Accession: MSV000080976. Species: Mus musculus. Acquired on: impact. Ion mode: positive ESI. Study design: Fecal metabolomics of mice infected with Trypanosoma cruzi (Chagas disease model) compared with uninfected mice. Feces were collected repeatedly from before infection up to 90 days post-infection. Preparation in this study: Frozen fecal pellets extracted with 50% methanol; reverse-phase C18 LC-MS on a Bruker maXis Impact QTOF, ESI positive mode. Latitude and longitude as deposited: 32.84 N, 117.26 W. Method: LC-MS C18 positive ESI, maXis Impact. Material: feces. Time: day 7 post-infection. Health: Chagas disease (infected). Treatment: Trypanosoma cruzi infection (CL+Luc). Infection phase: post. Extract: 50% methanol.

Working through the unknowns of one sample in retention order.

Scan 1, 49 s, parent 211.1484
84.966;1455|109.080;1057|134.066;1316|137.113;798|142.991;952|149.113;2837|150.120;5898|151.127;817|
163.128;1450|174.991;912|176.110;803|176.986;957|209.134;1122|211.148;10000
Mass differences fit H2O + NH3 to 176.110, C2H4O2 to 151.127. No confident formula. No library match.

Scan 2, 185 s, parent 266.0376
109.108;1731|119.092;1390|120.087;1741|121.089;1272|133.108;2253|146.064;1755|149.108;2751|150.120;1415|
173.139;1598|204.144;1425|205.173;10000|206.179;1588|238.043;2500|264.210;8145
Mass differences fit CO to 238.043. No confident formula. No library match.

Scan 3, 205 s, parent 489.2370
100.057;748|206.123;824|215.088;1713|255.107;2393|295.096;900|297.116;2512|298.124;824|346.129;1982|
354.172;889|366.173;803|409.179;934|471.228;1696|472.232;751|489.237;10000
Mass differences fit H2O to 471.228. No confident formula. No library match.

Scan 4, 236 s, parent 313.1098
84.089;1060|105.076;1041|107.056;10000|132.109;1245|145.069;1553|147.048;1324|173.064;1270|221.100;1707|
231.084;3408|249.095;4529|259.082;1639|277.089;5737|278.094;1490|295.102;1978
Tentative composition C18H17O5+. A better scan would help confirm this.

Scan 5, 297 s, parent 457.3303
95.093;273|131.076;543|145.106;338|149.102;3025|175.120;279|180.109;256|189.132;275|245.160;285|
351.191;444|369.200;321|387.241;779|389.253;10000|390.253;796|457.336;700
Tentative composition C27H46NaO4+. Another ion of the same compound would help confirm this. Much of the strong signal is not assigned to this ion.
